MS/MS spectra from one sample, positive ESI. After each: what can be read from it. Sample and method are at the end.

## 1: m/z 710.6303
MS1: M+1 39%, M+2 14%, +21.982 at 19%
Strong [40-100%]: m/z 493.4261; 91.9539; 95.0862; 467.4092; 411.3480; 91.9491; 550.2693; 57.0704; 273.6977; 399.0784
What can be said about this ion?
Ion C43H84NO6+, likely [M+NH4]+ of C43H80O6; structure open. tR 18.1 min. Energy setting: 27.5.

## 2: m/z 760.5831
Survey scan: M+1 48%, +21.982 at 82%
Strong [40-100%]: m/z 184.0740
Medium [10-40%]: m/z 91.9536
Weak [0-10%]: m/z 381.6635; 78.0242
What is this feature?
Ion C42H83NO8P+, likely [M+H]+ of C42H82NO8P; structure open. Likely class: Glycerophospholipids. Confidence 0.89. tR 19.1 min. Energy setting: 27.5.
Peaks: 184.0740: C5H15NO4P+

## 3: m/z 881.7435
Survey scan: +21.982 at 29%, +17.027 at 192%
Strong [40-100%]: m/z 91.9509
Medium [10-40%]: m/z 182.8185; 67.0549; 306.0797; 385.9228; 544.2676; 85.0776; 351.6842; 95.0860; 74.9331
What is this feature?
Tentative composition C56H98NO6+. What was isolated is the M+1 isotope of that ion. tR 19.4 min. Energy setting: 27.5.

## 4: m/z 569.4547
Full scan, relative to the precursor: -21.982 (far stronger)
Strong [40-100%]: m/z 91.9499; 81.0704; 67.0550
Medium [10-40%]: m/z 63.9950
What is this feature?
Composition C35H62NaO4+; not identified further. This ion alone may not settle the call. Confidence 0.97. tR 19.6 min. Energy setting: 27.5.
Peaks: 63.9950: C4O+• | 67.0550: C5H7+ | 81.0704: C6H9+

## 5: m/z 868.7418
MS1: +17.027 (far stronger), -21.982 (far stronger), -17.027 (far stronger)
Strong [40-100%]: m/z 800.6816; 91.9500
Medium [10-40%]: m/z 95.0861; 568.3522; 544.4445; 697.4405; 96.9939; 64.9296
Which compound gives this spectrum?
Composition C53H99NNaO6+; not identified further. This ion alone may not settle the call. tR 20.3 min. Energy setting: 27.5.

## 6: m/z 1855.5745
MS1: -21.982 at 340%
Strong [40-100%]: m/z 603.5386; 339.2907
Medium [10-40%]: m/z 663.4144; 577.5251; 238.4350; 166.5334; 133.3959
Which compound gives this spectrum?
Composition C120H208NO12+; not identified further. This ion alone may not settle the call. Much of the strong signal is not assigned to this ion. tR 20.6 min. Energy setting: 27.5.

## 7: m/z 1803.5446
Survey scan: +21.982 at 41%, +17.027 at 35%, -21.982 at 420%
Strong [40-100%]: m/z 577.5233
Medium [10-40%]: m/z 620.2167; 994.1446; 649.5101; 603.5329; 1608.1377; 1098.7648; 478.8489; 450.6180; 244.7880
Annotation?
Composition C116H204NO12+; not identified further. This ion alone may not settle the call. Much of the strong signal is not assigned to this ion. tR 20.6 min. Energy setting: 27.5.

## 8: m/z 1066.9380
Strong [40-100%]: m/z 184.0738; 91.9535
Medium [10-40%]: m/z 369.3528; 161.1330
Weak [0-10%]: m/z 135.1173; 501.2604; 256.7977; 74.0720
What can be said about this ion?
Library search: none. Formula: undetermined. By mass alone: 161.1330 C12H17+, 135.1173 C10H15+, 74.0720 C2H8N3+. tR 21.1 min. Energy setting: 27.5.

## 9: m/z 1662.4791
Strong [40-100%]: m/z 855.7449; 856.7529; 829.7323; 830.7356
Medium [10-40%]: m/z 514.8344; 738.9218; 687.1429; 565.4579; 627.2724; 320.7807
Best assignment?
Tentative composition C106H197O12+. This ion alone may not settle the call. Much of the strong signal is not assigned to this ion. tR 21.2 min. Energy setting: 27.5.

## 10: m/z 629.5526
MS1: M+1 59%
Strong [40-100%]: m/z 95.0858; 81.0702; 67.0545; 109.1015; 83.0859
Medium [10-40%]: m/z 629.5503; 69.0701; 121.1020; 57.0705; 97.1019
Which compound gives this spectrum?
Tentative composition C41H73O4+. tR 21.2 min. Energy setting: 27.5.
Peaks: 57.0705: C4H9+ | 67.0545: C5H7+ | 69.0701: C5H9+ | 81.0702: C6H9+ | 83.0859: C6H11+ | 95.0858: C7H11+ | 97.1019: C7H13+ | 109.1015: C8H13+ | 121.1020: C9H13+ | 629.5503: C41H73O4+ (precursor)

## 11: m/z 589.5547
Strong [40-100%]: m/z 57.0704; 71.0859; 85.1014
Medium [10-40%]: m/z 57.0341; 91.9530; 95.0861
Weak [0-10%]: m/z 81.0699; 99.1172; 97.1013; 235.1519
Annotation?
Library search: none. Formula: undetermined. By mass alone: 99.1172 C7H15+, 97.1013 C7H13+, 95.0861 C7H11+, 85.1014 C6H13+, 81.0699 C6H9+, 71.0859 C5H11+, 57.0704 C4H9+, 57.0341 C3H5O+. tR 21.4 min. Energy setting: 27.5.

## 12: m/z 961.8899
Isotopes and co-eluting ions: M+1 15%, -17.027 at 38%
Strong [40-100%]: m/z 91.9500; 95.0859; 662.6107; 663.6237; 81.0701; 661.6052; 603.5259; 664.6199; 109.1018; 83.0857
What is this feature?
Tentative composition C61H118NO6+. Likely class: Glycerolipids. What was isolated is the M+1 isotope of that ion. Confidence 0.89. tR 21.7 min. Energy setting: 27.5.

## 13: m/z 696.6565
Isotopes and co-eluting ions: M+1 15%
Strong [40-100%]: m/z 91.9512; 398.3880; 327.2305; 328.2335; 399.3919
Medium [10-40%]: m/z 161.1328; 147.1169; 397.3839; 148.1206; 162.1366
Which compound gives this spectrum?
Tentative composition C47H84NO2+. What was isolated is the M+2 isotope of that ion. tR 21.7 min. Energy setting: 27.5.

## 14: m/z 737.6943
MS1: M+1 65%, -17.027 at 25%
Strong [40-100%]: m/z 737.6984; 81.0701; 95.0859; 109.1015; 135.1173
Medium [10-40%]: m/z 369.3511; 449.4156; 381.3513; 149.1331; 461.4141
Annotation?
The ion at 369.3511 would be the monomer if this is a proton-bound dimer. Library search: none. Ranked ion formulas (unconfirmed): C54H89+ 0.45; C49H89N2O2+ 0.19; C47H94O3P+ 0.09. By mass alone: 149.1331 C11H17+, 135.1173 C10H15+, 109.1015 C8H13+, 95.0859 C7H11+, 81.0701 C6H9+. tR 21.9 min. Energy setting: 27.5.

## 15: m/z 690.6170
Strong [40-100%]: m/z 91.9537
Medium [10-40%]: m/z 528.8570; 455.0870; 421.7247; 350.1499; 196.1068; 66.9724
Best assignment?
Likely inorganic or metal-containing ion. Confidence 0.65. The spectrum may be mixed. tR 28.5 min. Energy setting: 27.5.

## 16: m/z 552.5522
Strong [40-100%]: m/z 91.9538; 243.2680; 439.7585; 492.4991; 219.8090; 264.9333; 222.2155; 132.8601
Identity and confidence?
Likely inorganic or metal-containing ion. Confidence 0.65. tR 36.8 min. Energy setting: 27.5.

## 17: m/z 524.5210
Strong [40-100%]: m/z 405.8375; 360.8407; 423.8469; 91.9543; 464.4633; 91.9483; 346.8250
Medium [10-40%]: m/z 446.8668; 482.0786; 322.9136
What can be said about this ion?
Likely inorganic or metal-containing ion. Confidence 0.65. The spectrum may be mixed. tR 36.8 min. Energy setting: 27.5.

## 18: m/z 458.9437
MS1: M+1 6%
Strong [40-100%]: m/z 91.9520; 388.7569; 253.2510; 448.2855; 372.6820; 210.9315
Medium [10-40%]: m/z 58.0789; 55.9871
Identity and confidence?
Likely inorganic or metal-containing ion. Confidence 0.65. tR 36.8 min. Energy setting: 27.5.

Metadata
Instrument: Thermo Q Exactive Orbitrap
Run details: run type: pooled QC; chromatography: Reversed phase; Thermo Acclaim C30 (150 x 2.1mm,3um); material: Blood (plasma)
Data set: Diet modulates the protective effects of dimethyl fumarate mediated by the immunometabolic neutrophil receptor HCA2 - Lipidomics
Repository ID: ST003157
